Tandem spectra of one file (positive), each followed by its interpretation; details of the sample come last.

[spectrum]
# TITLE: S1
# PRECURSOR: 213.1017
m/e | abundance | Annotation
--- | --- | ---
105.076 | 3 | 
111.036 | 4 | 
115.053 | 5 | 
116.047 | 2 | 
116.062 | 4 | 
128.054 | 4 | 
141.057 | 5 | C10H7N+•
143.060 | 4 | C9H7N2+ (loss of C4H6O)
143.070 | 5 | 
144.068 | 10 | C9H8N2+•
144.081 | 3 | C10H10N+ (loss of C3H3NO)
145.001 | 4 | 
145.072 | 3 | 
152.048 | 4 | 
153.050 | 5 | 
154.055 | 3 | 
156.061 | 5 | 
168.070 | 5 | 
169.076 | 45 | C11H9N2+ (loss of C2H4O)
170.083 | 37 | C11H10N2+•
171.087 | 6 | 
198.079 | 28 | C12H10N2O+•
199.082 | 5 | 
213.102 | 100 | precursor
Assignment: [M+H]+ of C13H12N2O, probably Harmine, COc1ccc2c(c1)[nH]c1c(C)nccc12. Class: Harmala alkaloids. (p = 0.84). RT = 1516 s.
Candidates for C13H12N2O [M+H]+, with the chance of each: Harmine, COc1ccc2c(c1)[nH]c1c(C)nccc12, p=0.84; none of these, p=0.16

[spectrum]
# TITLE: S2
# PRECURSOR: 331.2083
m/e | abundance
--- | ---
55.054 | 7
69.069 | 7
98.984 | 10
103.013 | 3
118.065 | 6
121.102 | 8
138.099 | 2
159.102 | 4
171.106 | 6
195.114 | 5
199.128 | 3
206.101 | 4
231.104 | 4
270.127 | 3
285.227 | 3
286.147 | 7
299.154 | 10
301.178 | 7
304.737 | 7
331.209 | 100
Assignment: By mass alone: 121.102 C9H13+, 118.065 C8H8N+, 69.069 C5H9+, 55.054 C4H7+. RT = 1517 s

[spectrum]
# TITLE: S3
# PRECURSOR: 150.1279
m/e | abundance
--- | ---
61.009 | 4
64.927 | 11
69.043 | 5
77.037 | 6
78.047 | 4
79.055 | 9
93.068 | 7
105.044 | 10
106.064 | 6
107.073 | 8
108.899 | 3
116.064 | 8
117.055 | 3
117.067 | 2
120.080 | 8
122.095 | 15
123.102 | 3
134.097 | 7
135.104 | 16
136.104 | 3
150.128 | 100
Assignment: The ion is C10H16N+. RT = 1516 s

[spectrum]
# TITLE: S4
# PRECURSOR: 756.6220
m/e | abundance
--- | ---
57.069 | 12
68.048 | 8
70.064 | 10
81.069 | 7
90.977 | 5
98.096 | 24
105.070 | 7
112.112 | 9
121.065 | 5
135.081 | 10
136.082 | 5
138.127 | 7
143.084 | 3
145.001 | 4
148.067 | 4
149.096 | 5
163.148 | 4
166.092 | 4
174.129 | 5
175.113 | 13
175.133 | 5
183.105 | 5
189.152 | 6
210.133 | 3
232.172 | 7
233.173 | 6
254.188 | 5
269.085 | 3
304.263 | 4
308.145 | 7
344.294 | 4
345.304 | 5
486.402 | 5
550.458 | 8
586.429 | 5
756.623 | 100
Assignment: By mass alone: 174.129 C12H16N+, 163.148 C12H19+, 138.127 C9H16N+, 135.081 C9H11O+, 121.065 C8H9O+, 112.112 C7H14N+, 105.070 C8H9+, 98.096 C6H12N+, 70.064 C4H8N+. Often a marker: 70.064 (proline immonium); isomers are possible. RT = 1517 s

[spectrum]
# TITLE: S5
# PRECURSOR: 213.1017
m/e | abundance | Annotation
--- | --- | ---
102.049 | 4 | 
111.092 | 2 | 
115.053 | 4 | C9H7+ (loss of C4H6N2O)
117.062 | 6 | 
127.111 | 4 | 
139.039 | 5 | 
143.058 | 4 | 
144.081 | 6 | C10H10N+ (loss of C3H3NO)
154.043 | 3 | 
155.061 | 8 | C10H7N2+ (loss of C3H6O)
155.074 | 4 | 
156.063 | 6 | 
168.067 | 4 | 
169.077 | 62 | C11H9N2+ (loss of C2H4O)
170.082 | 45 | 
170.882 | 3 | 
171.088 | 7 | 
198.078 | 27 | C12H10N2O+•
213.102 | 100 | precursor
Assignment: Likely formula C13H12N2O ([M+H]+, ion C13H13N2O+). A better scan would help confirm this. (p = 0.88). RT = 1516 s.
Candidates for C13H12N2O [M+H]+, with the chance of each: Harmine, COc1ccc2c(c1)[nH]c1c(C)nccc12, p=0.39; 6-Methoxyharman, COc1ccc2[nH]c3c(C)nccc3c2c1, p=0.12; 7-methoxy-1-methyl-2H-pyrido[3,4-b]indole, COc1ccc2c3cc[nH]c(C)c-3nc2c1, p=0.04; none of these, p=0.45

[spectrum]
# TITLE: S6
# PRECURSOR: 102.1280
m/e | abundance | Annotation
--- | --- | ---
46.064 | 1 | 
58.065 | 13 | C3H8N+ (loss of C3H8)
59.060 | 21 | 
60.043 | 1 | 
60.063 | 1 | 
72.080 | 5 | 
74.096 | 26 | C4H12N+ (loss of C2H4)
75.098 | 2 | 
102.128 | 100 | precursor
Assignment: [M+H]+ of C6H15N, probably Triethylamine, CCN(CC)CC. Class: Organonitrogen compounds. A better scan would help confirm this. (p = 0.76). RT = 1517 s.
Candidates for C6H15N [M+H]+, with the chance of each: Triethylamine, CCN(CC)CC, p=0.76; none of these, p=0.24

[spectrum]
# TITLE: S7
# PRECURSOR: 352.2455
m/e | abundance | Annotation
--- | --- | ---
72.043 | 5 | C3H6NO+
80.946 | 6 | 
81.018 | 100 | CH5O4+
90.976 | 16 | 
94.026 | 15 | C3H5NNaO+
95.036 | 3 | 
107.048 | 4 | 
108.042 | 6 | C4H7NNaO+
122.062 | 5 | 
123.067 | 3 | 
125.094 | 3 | 
138.071 | 2 | 
150.088 | 5 | 
152.102 | 3 | 
156.960 | 2 | 
158.964 | 4 | 
165.111 | 12 | C7H17O4+ (loss of C11H18NNa)
166.116 | 4 | 
174.128 | 3 | 
177.089 | 7 | C9H14NaO2+ (loss of C9H21NO2)
194.115 | 23 | C9H17NNaO2+ (loss of C9H18O2)
195.117 | 3 | 
196.094 | 3 | 
216.029 | 3 | 
235.128 | 4 | 
245.079 | 3 | 
247.157 | 3 | 
265.174 | 4 | 
270.063 | 5 | 
274.978 | 3 | 
283.117 | 3 | 
318.200 | 2 | 
Assignment: Likely formula C18H35NO4 ([M+Na]+, ion C18H35NNaO4+). A better scan would help confirm this. (p = 0.71). RT = 1517 s.
Candidates for C18H35NO4 [M+Na]+, with the chance of each: CCCCCCCCC1OOC(CCCCCCCC(N)=O)O1 (in silico), p=0.11; none of these, p=0.89

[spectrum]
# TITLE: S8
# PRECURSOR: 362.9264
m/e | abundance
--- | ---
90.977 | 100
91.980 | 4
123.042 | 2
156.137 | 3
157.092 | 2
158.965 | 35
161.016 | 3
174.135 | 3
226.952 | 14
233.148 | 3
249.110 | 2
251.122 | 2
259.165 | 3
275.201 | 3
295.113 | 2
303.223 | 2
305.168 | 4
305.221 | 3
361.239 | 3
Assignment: Likely inorganic or metal-containing ion. (p = 0.80). RT = 1517 s

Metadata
Source: Pseudomonas aeruginosa
MS platform: timsTOF Pro
Preparation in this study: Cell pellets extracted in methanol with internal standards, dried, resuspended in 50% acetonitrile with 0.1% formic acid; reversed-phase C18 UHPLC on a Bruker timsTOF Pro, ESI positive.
Extract: methanol
Strain: isolate ESP088
Material: bacterial cell pellet
Medium: LB medium
Method: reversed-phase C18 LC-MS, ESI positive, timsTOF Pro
Time: grown to OD600 about 2
Title: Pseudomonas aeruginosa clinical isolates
